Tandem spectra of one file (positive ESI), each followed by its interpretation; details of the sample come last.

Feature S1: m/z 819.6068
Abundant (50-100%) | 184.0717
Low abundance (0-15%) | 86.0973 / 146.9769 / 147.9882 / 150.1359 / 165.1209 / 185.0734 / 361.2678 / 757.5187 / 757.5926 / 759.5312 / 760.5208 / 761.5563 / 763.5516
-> Tentatively the lipid PC O-40:7 (C48H84NO7P, [M+H]+). The selected precursor is its M+1 isotope peak. Confidence 0.64. RT 673 s.

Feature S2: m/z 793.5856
Abundant (50-100%) | 184.0715
Low abundance (0-15%) | 146.9796 / 185.0733 / 605.5455 / 733.5057 / 734.5027 [C42H73NO7P+] / 737.5475 [C43H78O7P+] / 789.6115
-> Ion C45H82N2O7P+, likely [M+H]+ of C45H81N2O7P; structure open. Likely class: Sphingolipids. Confidence 0.75. RT 683 s.

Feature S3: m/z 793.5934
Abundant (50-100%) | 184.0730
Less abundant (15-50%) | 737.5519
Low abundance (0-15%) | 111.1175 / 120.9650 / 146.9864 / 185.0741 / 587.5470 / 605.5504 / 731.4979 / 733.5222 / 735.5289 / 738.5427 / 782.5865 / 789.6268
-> Tentatively the lipid PC O-38:6 (C46H82NO7P, [M+H]+). The selected precursor is its M+1 isotope peak. Confidence 0.68. RT 686 s.

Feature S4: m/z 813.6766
Abundant (50-100%) | 184.0723
Less abundant (15-50%) | 627.5327 / 810.5906 / 811.5854
Low abundance (0-15%) | 146.9818 / 185.0742 / 208.0031 / 339.2831 / 604.5286 / 626.5224 [C37H73NO4P+] / 628.5260 / 754.5351 / 757.5061 / 809.5657
-> Probably SM 42:2;O2, C47H93N2O6P, as [M+H]+. This scan alone may not settle the call. Confidence 0.79. RT 691 s.

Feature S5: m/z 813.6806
Abundant (50-100%) | 184.0721
Less abundant (15-50%) | 146.9806 / 207.9958 / 810.5848
Low abundance (0-15%) | 184.1164 / 185.0731 / 339.2928 / 605.5698 [C35H78N2O3P+] / 627.5305 / 628.5417 [C37H75NO4P+] / 751.5187 / 752.5726 / 809.5828 / 811.6033
-> Ion C47H94N2O6P+, likely [M+H]+ of C47H93N2O6P; structure open. Likely class: Sphingolipids. Confidence 0.87. RT 692 s.

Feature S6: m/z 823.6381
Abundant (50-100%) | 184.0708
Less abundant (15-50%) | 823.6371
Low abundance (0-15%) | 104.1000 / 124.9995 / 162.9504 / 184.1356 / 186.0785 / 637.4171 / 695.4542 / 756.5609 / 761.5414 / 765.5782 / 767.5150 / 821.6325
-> Ion formula probably C48H89NO7P+. The selected precursor is its M+1 isotope peak. Confidence 0.55. RT 693 s.

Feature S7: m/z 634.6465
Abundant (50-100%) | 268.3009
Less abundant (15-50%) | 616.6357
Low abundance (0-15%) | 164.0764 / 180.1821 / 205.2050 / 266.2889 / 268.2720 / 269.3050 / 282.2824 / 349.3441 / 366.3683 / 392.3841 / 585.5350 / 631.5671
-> Ion formula C42H84NO2+; adduct and structure open. This scan alone may not settle the call. RT 694 s.

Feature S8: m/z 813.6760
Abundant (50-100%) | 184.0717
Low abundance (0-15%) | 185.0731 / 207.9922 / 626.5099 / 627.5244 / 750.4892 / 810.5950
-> Ion C47H94N2O6P+, likely [M+H]+ of C47H93N2O6P; structure open. Likely class: Sphingolipids. This scan alone may not settle the call. Confidence 0.72. RT 697 s.

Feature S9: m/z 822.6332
Abundant (50-100%) | 184.0714
Less abundant (15-50%) | 822.6400 [precursor]
Low abundance (0-15%) | 146.9803 / 164.0037 / 695.4620 / 759.5181 / 759.5635 [C46H80O6P+] / 762.5361 / 764.5342 / 765.4799 / 765.5662 / 818.7327 / 819.6040 / 820.6469
-> Ion C48H89NO7P+, likely [M+H]+ of C48H88NO7P; structure open. Likely class: Glycerophospholipids. Confidence 0.87. RT 699 s.

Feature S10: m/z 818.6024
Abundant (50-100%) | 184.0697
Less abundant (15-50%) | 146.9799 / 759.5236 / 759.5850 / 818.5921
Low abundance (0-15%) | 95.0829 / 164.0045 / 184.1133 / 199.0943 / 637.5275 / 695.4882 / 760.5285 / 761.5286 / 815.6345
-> Ion formula probably C48H85NO7P+. RT 699 s.

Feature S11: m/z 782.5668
Abundant (50-100%) | 184.0722
Less abundant (15-50%) | 146.9810 / 597.4849 / 723.4898 [C41H72O8P+] / 780.5511 / 782.5634 [precursor]
Low abundance (0-15%) | 575.5070 / 577.5195 / 598.4900 / 599.5037 / 600.5040 [C35H71NO4P+] / 721.4741 / 722.4857 / 724.4973
-> Ion formula probably C44H81NO8P+. Likely class: Glycerophospholipids. Confidence 0.70. RT 700 s.

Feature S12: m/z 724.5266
Abundant (50-100%) | 361.2722 [C23H37O3+]
Less abundant (15-50%) | 279.2650 [C19H35O+] / 337.2740 / 339.2880 [C21H39O3+] / 362.2807 / 364.2634 [C25H34NO+]
Low abundance (0-15%) | 105.0710 / 129.0566 [C9H7N+•] / 203.1756 / 307.3021 / 363.2809 / 365.2612 / 583.5126 / 584.5024 [C38H66NO3+]
-> Ion C41H75NO7P+, likely [M+H]+ of C41H74NO7P; structure open. Likely class: Glycerophospholipids. Confidence 0.99. RT 700 s.

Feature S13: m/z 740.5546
Abundant (50-100%) | 184.0708
Less abundant (15-50%) | 185.0745 / 681.4787 [C39H70O7P+]
Low abundance (0-15%) | 146.9844 [C4H4O4P+] / 177.1089 / 238.2266 / 274.1816 / 293.2839 [C20H37O+] / 603.5341 [C39H71O4+] / 682.4875 / 736.5469 / 736.5851 / 738.5381 / 740.5527 [precursor]
-> Probably LPC 34:4, C42H78NO7P, as [M+H]+. Confidence 0.82. RT 700 s.

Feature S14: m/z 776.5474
Abundant (50-100%) | 184.0711
Less abundant (15-50%) | 361.2699 [C23H37O3+] / 731.4937
Low abundance (0-15%) | 111.1144 / 201.1649 / 307.2942 / 387.2878 [C25H39O3+] / 418.3075 / 603.5278 [C39H71O4+] / 615.6794 / 633.5324 [C40H74O3P+] / 635.5291 / 721.4806 / 732.4984
-> Ion formula probably C41H79NO10P+. This scan alone may not settle the call. Confidence 0.64. RT 708 s.

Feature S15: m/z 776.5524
Abundant (50-100%) | 184.0728
Less abundant (15-50%) | 731.4953 [C43H72O7P+]
Low abundance (0-15%) | 120.9658 / 146.9796 / 185.0770 / 361.2692 [C23H37O3+] / 387.3017 / 388.2871 / 389.3087 / 732.4924 [C42H71NO7P+] / 733.5001 [C42H72NO7P+•] / 774.5444 / 774.6079 / 776.5599 [precursor]
-> Ion formula probably C45H79NO7P+. This scan alone may not settle the call. Confidence 0.70. RT 709 s.

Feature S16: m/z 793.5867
Abundant (50-100%) | 184.0716
Less abundant (15-50%) | 146.9871
Low abundance (0-15%) | 124.9995 [C2H6O4P+] / 185.0825 / 197.0872 / 471.2681 / 629.5372 / 653.5656 / 737.5415 [C43H78O7P+] / 752.4982 / 755.5378 / 781.5361 / 782.5622 / 790.5735
-> Tentatively the lipid SM 40:5;O4 (C45H83N2O8P, [M+H-H2O]+). Confidence 0.51. RT 709 s.

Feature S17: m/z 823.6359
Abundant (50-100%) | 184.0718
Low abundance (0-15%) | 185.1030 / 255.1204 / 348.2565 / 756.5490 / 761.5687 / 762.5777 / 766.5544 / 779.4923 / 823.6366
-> Tentatively the lipid PC O-40:5 (C48H88NO7P, [M+H]+). The selected precursor is its M+1 isotope peak. Confidence 0.58. RT 710 s.

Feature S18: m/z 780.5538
Abundant (50-100%) | 184.0724
Less abundant (15-50%) | 146.9812 [C2H5NaO4P+] / 597.4809 / 599.4971 / 721.4769 [C39H71NaO8P+] / 723.4906 [C39H73NaO8P+] / 780.5499 [precursor]
Low abundance (0-15%) | 164.9873 / 361.2717 [C23H37O3+] / 389.3011 / 575.5009 / 577.5220 [C40H67NO+•] / 722.4885 / 724.5134
-> Ion formula probably C42H80NNaO8P+. Likely class: Glycerophospholipids. Confidence 0.62. RT 712 s.

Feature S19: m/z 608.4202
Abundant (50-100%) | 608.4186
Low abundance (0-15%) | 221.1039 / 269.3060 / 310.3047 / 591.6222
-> Ion formula probably C36H60NNaO3P+. This ion alone may not settle the call. RT 713 s.

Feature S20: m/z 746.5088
Abundant (50-100%) | 184.0726
Low abundance (0-15%) | 164.0079 / 185.0795 [C9H13O4+] / 361.2735 / 463.2257 / 604.5372 / 605.5524 [C42H71NO+•] / 606.5505 / 703.4649 [C41H68O7P+] / 704.4662 / 744.5825 / 746.5131 [precursor]
-> Ion formula probably C43H73NO7P+. Likely class: Glycerophospholipids. This scan alone may not settle the call. Confidence 0.70. RT 723 s.

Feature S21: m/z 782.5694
Abundant (50-100%) | 184.0739 / 782.5688 [precursor]
Less abundant (15-50%) | 146.9807 / 599.5010 [C39H67O4+] / 721.4832 / 723.4918 [C41H72O8P+] / 724.4963 [C41H73O8P+•] / 780.5504
Low abundance (0-15%) | 575.5099 [C34H72O4P+] / 577.5223 [C40H67NO+•] / 597.4855 / 598.4966 / 600.5127 / 722.4838
-> Ion formula probably C44H81NO8P+. Likely class: Glycerophospholipids. Confidence 0.70. RT 730 s.

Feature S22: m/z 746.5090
Abundant (50-100%) | 184.0722
Less abundant (15-50%) | 605.5526 [C42H71NO+•] / 746.5090 [precursor]
Low abundance (0-15%) | 164.0087 [C4H7NO4P+] / 185.0788 [C9H13O4+] / 361.2761 / 463.2238 [C25H36O6P+] / 605.4864 / 606.5526 [C42H72NO+] / 703.4608 [C41H68O7P+] / 704.4780 / 705.4865 / 707.4855 / 744.5842
-> Ion formula probably C43H73NO7P+. Likely class: Glycerophospholipids. This scan alone may not settle the call. Confidence 0.73. RT 732 s.

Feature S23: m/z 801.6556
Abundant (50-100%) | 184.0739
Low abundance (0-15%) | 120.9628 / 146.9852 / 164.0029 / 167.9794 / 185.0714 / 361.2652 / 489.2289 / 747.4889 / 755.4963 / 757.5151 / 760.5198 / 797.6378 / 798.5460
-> Ion formula probably C46H91NO7P+. The selected precursor is its M+1 isotope peak. Confidence 0.54. RT 736 s.

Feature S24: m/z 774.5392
Abundant (50-100%) | 184.0706 / 774.5436 [precursor]
Less abundant (15-50%) | 164.0079 / 361.2727 [C23H37O3+] / 729.4772 [C43H70O7P+] / 731.5081 / 770.6109 / 771.6221 / 772.5217 / 772.5826
Low abundance (0-15%) | 385.2728 [C25H37O3+] / 387.2875 [C25H39O3+] / 730.4839 [C43H71O7P+•] / 733.5042
-> Ion formula probably C45H77NO7P+. This scan alone may not settle the call. Confidence 0.80. RT 737 s.

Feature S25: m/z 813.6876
Abundant (50-100%) | 184.0731
Less abundant (15-50%) | 810.6183
Low abundance (0-15%) | 146.9802 / 148.9799 / 321.3051 / 339.2887 / 606.5560 [C35H77NO4P+] / 627.5233 / 629.5389 / 671.6063 [C41H84O4P+] / 751.5259 / 752.4941 / 752.5292 / 811.6123
-> Ion formula C47H94N2O6P+; adduct and structure open. This scan alone may not settle the call. Confidence 0.92. RT 739 s.

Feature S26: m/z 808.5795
Abundant (50-100%) | 146.9804 [C2H5NaO4P+] / 623.4961 / 808.5792 [precursor]
Less abundant (15-50%) | 184.0709 / 601.5070 / 603.5299 / 625.5113 / 626.5243 / 747.4865 / 748.4890 / 749.4997 [C41H75NaO8P+] / 751.5280 / 806.5638
Low abundance (0-15%) | 627.5256
-> Ion formula probably C44H84NNaO8P+. Likely class: Glycerophospholipids. Confidence 0.52. RT 743 s.

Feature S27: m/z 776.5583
Abundant (50-100%) | 184.0734
Less abundant (15-50%) | 164.0077 / 721.4769 / 731.5018 [C43H72O7P+] / 774.5378
Low abundance (0-15%) | 146.9793 / 361.2722 [C23H37O3+] / 575.5035 / 597.4885 / 633.5228 [C43H69O3+] / 730.5047 / 732.5057 / 774.6268 / 776.5537 [precursor]
-> Ion formula probably C45H79NO7P+. RT 750 s.

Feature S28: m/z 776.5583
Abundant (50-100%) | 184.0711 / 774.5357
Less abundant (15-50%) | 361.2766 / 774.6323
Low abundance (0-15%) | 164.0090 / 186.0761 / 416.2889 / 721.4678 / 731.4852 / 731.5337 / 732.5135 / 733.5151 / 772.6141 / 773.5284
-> Ion formula probably C45H79NO7P+. RT 754 s.

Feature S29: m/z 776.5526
Abundant (50-100%) | 184.0723
Less abundant (15-50%) | 164.0080 / 597.4811 / 721.4724 / 731.4947 [C43H72O7P+] / 774.5354 / 776.5475 [precursor]
Low abundance (0-15%) | 120.9650 / 146.9789 / 361.2722 [C23H37O3+] / 387.2779 / 463.2184 [C25H36O6P+] / 575.4936 / 732.4938 [C42H71NO7P+]
-> Ion formula probably C45H79NO7P+. RT 755 s.

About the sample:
Organism: Homo sapiens
Instrument: maXis
Study design: Longitudinal sputum samples from six adults with cystic fibrosis were collected over about a year through stable periods, exacerbations and antibiotic treatment. The study examines how the microbiome and metabolome change over time and across disease states.
Preparation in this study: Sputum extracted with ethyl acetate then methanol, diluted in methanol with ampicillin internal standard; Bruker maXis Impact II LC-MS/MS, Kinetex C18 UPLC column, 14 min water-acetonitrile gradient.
Sample: method: Bruker maXis Impact II, C18 reversed-phase LC-MS/MS; extract: ethyl acetate and methanol; material: sputum; clinical group: cystic fibrosis
Dataset: Longitudinal CF Sputum Samples
Tags: Cystic Fibrosis
